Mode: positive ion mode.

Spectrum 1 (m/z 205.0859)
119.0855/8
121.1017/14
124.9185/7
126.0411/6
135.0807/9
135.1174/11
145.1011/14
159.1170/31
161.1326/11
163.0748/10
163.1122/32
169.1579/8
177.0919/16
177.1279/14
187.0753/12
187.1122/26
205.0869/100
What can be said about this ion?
Tentative composition C12H13O3+. It comes off at 1307 s.

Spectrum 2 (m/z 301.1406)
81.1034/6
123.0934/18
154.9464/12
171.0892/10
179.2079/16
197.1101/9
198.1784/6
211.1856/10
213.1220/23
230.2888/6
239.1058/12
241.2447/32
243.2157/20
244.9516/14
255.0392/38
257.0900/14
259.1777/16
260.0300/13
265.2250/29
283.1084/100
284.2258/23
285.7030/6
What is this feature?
The ion is C16H22NaO4+. This ion alone may not settle the call. Some main peaks are unassigned, so the spectrum may be mixed. It comes off at 1309 s.

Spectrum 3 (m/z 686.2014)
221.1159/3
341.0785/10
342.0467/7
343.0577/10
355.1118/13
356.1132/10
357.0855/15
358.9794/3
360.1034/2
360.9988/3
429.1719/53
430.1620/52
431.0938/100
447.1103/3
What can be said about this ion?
Likely siloxane background ion. A better scan would help confirm this. It comes off at 1312 s.

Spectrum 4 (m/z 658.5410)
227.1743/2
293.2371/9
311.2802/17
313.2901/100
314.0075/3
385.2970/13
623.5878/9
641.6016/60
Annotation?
Tentative composition C41H72NO5+. It comes off at 1318 s.
Assigned peaks: m/z 385.2970 C25H39NO2+•; m/z 313.2901 C23H37+

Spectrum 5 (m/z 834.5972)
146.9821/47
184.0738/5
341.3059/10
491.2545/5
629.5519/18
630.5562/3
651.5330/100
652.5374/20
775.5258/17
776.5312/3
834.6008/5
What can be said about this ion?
Tentative composition C46H86NNaO8P+. Likely class: Glycerophospholipids. It comes off at 1320 s.
Assigned peaks: m/z 834.6008 C46H86NNaO8P+ (precursor); m/z 775.5258 C43H77NaO8P+ (loss of C3H9N); m/z 629.5519 C41H73O4+; m/z 491.2545 C25H41NaO6P+; m/z 341.3059 C21H41O3+; m/z 146.9821 C2H5NaO4P+

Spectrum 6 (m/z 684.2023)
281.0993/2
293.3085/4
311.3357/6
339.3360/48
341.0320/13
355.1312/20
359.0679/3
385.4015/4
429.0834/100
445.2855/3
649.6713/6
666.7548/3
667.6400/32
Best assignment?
Likely siloxane background ion. A better scan would help confirm this. It comes off at 1323 s.

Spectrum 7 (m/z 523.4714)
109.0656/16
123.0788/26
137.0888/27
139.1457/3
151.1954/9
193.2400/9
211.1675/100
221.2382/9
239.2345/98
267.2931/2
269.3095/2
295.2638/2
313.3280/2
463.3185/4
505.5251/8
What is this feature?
The ion is C33H63O4+. A better scan would help confirm this. It comes off at 1328 s.

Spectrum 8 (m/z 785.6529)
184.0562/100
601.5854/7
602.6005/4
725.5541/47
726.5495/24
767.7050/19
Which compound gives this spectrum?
The ion is C45H90N2O6P+. A better scan would help confirm this. Some main peaks are unassigned, so the spectrum may be mixed. It comes off at 1330 s.

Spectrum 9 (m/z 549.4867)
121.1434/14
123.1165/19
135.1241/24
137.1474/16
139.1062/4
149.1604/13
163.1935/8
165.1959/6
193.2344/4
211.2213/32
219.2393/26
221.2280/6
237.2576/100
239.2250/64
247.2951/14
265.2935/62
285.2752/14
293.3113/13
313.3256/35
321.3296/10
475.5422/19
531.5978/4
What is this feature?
Tentative composition C35H65O4+. It comes off at 1334 s.

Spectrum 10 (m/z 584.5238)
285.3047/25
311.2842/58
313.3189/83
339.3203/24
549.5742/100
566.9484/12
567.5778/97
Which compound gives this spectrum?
The ion is C35H70NO5+. A better scan would help confirm this. Some main peaks are unassigned, so the spectrum may be mixed. It comes off at 1335 s.

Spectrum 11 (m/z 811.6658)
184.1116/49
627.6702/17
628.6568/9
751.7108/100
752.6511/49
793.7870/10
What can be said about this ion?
Tentative composition C47H92N2O6P+. A better scan would help confirm this. It comes off at 1340 s.

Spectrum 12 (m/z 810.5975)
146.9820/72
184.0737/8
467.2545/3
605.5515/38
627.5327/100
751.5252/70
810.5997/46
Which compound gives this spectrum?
Tentative composition C44H86NNaO8P+. A better scan would help confirm this. It comes off at 1340 s.
Assigned peaks: m/z 810.5997 C44H86NNaO8P+ (precursor); m/z 751.5252 C41H77NaO8P+ (loss of C3H9N); m/z 605.5515 C39H73O4+; m/z 146.9820 C2H5NaO4P+

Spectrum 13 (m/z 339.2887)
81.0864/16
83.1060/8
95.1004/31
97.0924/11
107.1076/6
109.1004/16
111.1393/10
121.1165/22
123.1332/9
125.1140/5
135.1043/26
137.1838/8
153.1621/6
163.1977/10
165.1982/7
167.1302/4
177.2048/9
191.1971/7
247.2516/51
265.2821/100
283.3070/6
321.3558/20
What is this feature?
Tentative composition C21H39O3+. A better scan would help confirm this. Some main peaks are unassigned, so the spectrum may be mixed. It comes off at 1345 s.

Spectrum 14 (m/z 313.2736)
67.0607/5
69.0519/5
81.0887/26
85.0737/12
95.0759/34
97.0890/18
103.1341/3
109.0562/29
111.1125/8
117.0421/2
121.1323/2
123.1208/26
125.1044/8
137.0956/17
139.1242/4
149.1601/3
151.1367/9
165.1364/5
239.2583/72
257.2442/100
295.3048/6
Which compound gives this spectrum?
Tentative composition C19H37O3+. A better scan would help confirm this. Some main peaks are unassigned, so the spectrum may be mixed. It comes off at 1347 s.

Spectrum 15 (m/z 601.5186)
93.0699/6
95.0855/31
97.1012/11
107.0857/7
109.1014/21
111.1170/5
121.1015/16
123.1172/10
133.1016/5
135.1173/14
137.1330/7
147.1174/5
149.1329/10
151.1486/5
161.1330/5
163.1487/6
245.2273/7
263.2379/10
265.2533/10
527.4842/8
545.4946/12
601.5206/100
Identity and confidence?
Ion C39H69O4+, likely [M+H-H2O]+ of C39H70O5; structure open. It comes off at 1357 s.
Assigned peaks: m/z 601.5206 C39H69O4+ (precursor); m/z 545.4946 C36H65O3+ (loss of C3H4O); m/z 527.4842 C36H63O2+ (loss of C3H6O2); m/z 265.2533 C18H33O+; m/z 263.2379 C18H31O+; m/z 245.2273 C18H29+; m/z 163.1487 C12H19+; m/z 161.1330 C12H17+; m/z 151.1486 C11H19+; m/z 149.1329 C11H17+; m/z 147.1174 C11H15+; m/z 137.1330 C10H17+; m/z 135.1173 C10H15+; m/z 133.1016 C10H13+; m/z 123.1172 C9H15+; m/z 121.1015 C9H13+; m/z 111.1170 C8H15+; m/z 109.1014 C8H13+; m/z 107.0857 C8H11+; m/z 97.1012 C7H13+; m/z 95.0855 C7H11+; m/z 93.0699 C7H9+

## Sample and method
Source: Homo sapiens
Mass spectrometer: LTQ Orbitrap Velos
Material: hepatocarcinoma cell line cells
Time: 24 h
Treatment: Ebola virus infection
Extract: chloroform/methanol lipid phase (MPLEx)
Method: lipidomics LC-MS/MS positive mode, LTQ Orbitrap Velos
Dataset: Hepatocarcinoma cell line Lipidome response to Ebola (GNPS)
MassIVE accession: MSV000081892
